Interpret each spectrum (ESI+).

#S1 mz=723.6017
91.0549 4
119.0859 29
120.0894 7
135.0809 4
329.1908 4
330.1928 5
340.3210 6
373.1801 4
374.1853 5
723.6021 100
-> Fragments with one fitting formula: 135.0809 C9H11O+, 119.0859 C9H11+, 91.0549 C7H7+. The spectrum may be mixed. Elutes at 386 s.

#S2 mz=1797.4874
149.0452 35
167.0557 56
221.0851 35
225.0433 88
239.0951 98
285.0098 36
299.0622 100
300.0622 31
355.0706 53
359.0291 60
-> Reads as siloxane background ion. (p = 0.95). Elutes at 401 s.

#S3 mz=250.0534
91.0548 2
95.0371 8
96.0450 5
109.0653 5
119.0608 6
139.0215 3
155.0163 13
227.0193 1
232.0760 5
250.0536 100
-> Fragments with one fitting formula: 109.0653 C7H9O+, 96.0450 C5H6NO+, 91.0548 C7H7+. Elutes at 384 s.

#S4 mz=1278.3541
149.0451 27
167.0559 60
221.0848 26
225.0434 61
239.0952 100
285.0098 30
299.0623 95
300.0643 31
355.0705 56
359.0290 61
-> Reads as siloxane background ion. (p = 0.95). Elutes at 418 s.

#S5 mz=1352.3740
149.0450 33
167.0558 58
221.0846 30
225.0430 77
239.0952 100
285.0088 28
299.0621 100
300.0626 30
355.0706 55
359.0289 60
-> Fragments with one fitting formula: 149.0450 C5H9O5+. Elutes at 392 s.

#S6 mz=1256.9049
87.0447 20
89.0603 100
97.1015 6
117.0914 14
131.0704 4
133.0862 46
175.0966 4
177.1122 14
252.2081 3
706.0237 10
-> Ion C62H130NO23+, likely [M+NH4]+ of C62H126O23; structure open. (p = 0.72). Elutes at 365 s.
Candidates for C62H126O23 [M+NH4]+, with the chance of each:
  0.41 CCCCCCCCCCCCCCCCCCOCCOCCOCCOCCOCCOCCOCCOCCOCCOCCOCCOCCOCCOCCOCCOCCOCCOCCOCCOCCOCCOCCO
  0.59 none of these
Peak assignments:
  87.0447 C4H7O2+
  89.0603 C4H9O2+
  97.1015 C7H13+
  117.0914 C6H13O2+
  131.0704 C6H11O3+
  133.0862 C6H13O3+
  175.0966 C8H15O4+
  177.1122 C8H17O4+

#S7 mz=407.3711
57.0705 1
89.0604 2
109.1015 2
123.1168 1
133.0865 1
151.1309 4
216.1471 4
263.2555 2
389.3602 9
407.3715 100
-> Fragments with one fitting formula: 133.0865 C6H13O3+, 123.1168 C9H15+, 109.1015 C8H13+, 89.0604 C4H9O2+, 57.0705 C4H9+. Elutes at 364 s.

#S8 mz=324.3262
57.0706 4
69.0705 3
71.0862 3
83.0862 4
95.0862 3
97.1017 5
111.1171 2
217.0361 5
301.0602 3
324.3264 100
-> Ion formula C21H42NO+; adduct and structure open. Class: Fatty Acyls. (p = 1.00). Elutes at 407 s.
Peak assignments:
  57.0706 C4H9+
  69.0705 C5H9+
  71.0862 C5H11+
  83.0862 C6H11+
  95.0862 C7H11+
  97.1017 C7H13+
  111.1171 C8H15+
  324.3264 C21H42NO+ precursor

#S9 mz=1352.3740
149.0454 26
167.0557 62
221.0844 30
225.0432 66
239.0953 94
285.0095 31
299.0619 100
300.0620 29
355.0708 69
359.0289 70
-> Fragments with one fitting formula: 149.0454 C5H9O5+. Elutes at 415 s.

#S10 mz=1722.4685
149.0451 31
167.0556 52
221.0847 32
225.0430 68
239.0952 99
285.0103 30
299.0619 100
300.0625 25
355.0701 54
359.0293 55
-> Reads as siloxane background ion. (p = 0.95). Elutes at 423 s.

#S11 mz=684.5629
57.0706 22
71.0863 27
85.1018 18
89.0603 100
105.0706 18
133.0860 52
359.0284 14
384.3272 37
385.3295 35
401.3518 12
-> Tentatively CCCCCCCCCCCCCCCCCCOCCOCCOCCOCCOCCOCCOCCOCCOCCO or a related isomer (C36H74O10, [M+NH4]+). Class: Organooxygen compounds. (p = 0.61). Elutes at 421 s.
Candidates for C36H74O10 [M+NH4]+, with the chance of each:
  0.61 CCCCCCCCCCCCCCCCCCOCCOCCOCCOCCOCCOCCOCCOCCOCCO
  0.39 none of these
Peak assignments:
  57.0706 C4H9+
  71.0863 C5H11+
  85.1018 C6H13+
  105.0706 C8H9+

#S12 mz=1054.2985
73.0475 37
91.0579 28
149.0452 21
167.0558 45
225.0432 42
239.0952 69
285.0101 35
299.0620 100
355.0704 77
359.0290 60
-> Reads as siloxane background ion. (p = 0.95). Elutes at 418 s.

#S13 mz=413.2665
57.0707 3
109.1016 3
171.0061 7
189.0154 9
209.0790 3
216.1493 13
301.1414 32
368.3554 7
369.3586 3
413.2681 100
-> Tentatively Diisooctyl phthalate, CC(C)CCCCCOC(=O)c1ccccc1C(=O)OCCCCCC(C)C or a related isomer (C24H38O4, [M+Na]+). (p = 0.56). Elutes at 363 s.
Candidates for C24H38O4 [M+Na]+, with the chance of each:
  0.30 Dioctyl Phthalate, CCCCCCCCOC(=O)c1ccccc1C(=O)OCCCCCCCC
  0.12 Diisooctyl phthalate, CC(C)CCCCCOC(=O)c1ccccc1C(=O)OCCCCCC(C)C
  0.58 none of these
Peak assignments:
  57.0707 C4H9+
  109.1016 C8H13+
  209.0790 C9H14NaO4+
  301.1414 C16H22NaO4+
  413.2681 C24H38NaO4+ precursor

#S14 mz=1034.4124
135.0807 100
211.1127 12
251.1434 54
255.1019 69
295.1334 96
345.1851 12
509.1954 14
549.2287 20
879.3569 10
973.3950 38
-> Fragments with one fitting formula: 135.0807 C9H11O+. Elutes at 396 s.

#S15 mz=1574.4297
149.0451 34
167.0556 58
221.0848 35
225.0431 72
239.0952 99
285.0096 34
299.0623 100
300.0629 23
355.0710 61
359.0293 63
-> Reads as siloxane background ion. (p = 0.95). Elutes at 409 s.

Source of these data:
Organism or sample type: Danio rerio
Mass spectrometer: Thermo Q Exactive HF-X Orbitrap
Method: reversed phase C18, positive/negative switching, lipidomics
Time: 4 weeks
Material: muscle
Genotype: tango2 mutant
Sample: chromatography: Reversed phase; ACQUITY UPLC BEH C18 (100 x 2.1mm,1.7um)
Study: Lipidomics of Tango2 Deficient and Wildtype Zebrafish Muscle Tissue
